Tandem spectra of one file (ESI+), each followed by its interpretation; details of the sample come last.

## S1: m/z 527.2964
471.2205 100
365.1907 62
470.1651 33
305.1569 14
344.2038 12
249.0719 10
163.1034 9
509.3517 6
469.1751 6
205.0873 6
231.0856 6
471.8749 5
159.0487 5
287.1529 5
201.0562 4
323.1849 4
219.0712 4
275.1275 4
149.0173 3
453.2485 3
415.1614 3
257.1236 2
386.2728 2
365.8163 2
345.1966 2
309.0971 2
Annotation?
Ion formula probably C31H43O7+. This scan alone may not settle the call. Much of the strong signal is not assigned to this ion. It comes off at 1160 s.

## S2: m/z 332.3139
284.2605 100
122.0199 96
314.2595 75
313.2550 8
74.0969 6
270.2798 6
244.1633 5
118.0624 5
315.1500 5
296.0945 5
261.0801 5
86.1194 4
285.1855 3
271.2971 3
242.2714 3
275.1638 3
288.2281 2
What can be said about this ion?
Ion formula probably C19H42NO3+. This scan alone may not settle the call. It comes off at 1163 s.

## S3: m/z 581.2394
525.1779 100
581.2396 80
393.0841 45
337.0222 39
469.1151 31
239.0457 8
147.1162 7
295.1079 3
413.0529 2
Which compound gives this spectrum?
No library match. Candidate ion formulas, none certain: C29H43O8P2+ (100% of fragment height). Neutral losses: C4H8 to 525.1779. Fragments with one fitting formula: 147.1162 C11H15+. It comes off at 1164 s.

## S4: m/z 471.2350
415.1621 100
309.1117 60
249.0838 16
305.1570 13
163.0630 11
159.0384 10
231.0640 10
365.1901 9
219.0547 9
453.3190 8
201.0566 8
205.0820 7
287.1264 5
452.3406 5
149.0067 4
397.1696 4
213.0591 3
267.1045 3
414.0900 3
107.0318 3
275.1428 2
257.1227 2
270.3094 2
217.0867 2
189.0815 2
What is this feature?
The ion is C27H35O7+. This scan alone may not settle the call. Much of the strong signal is not assigned to this ion. It comes off at 1165 s.

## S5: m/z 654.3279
581.2395 100 C29H43O8P2+ (loss of C4H11N)
525.1768 30 C25H35O8P2+
637.3008 23 C33H51O8P2+ (loss of NH3)
393.0855 4 C15H23O8P2+
359.2769 3
598.9338 3
602.3593 3
154.8808 3
467.2266 3
134.9915 3
357.1429 3
122.9109 3
569.2319 3
265.2314 2
92.8813 2
149.9007 2
Identity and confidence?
Ion formula probably C33H54NO8P2+. It comes off at 1166 s.
Ranked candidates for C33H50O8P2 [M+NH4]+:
- CC(C)(C)c1ccc(OP2(=O)OCC3(CO2)COP(=O)(Oc2ccc(C(C)(C)C)cc2C(C)(C)C)OC3)c(C(C)(C)C)c1, p=0.33
- not listed, p=0.67

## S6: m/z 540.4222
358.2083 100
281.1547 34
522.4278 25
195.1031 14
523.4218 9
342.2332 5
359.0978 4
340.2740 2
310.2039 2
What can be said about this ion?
Ion formula probably C31H58NO6+. This scan alone may not settle the call. Much of the strong signal is not assigned to this ion. It comes off at 1167 s.

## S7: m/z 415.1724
107.0487 100 C7H7O+
119.0850 59 C9H11+
415.1732 22 C23H27O7+ precursor
159.0797 11 C11H11O+
309.1318 5 C16H21O6+
121.0642 4 C8H9O+
149.0589 2
249.1109 2
379.1992 2
What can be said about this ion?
The ion is C23H27O7+. This scan alone may not settle the call. It comes off at 1168 s.

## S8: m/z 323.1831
323.1832 100 C18H27O5+ precursor
163.1108 63 C11H15O+
161.0799 17 C7H13O4+
267.1212 16 C14H19O5+ (loss of C4H8)
149.0589 10 C9H9O2+
101.0593 5 C5H9O2+
107.0486 4 C7H7O+
159.0798 2
205.1212 2
Annotation?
Ion formula probably C18H27O5+. It comes off at 1168 s.
Ranked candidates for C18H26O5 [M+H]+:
- CC(C)(C)c1cc(CCC(=O)OCC2(CO)COC2)ccc1O (in silico), p=0.14
- not listed, p=0.86

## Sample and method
Organism or sample type: Homo sapiens
Instrument: LTQ Orbitrap Velos
Preparation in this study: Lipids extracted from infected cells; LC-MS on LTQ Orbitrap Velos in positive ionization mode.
Strain: 2B4
Treatment: mock infection
Time: 72 h post-infection
Dose: MOI 5
Method: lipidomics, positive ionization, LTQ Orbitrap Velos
Material: cells
Title: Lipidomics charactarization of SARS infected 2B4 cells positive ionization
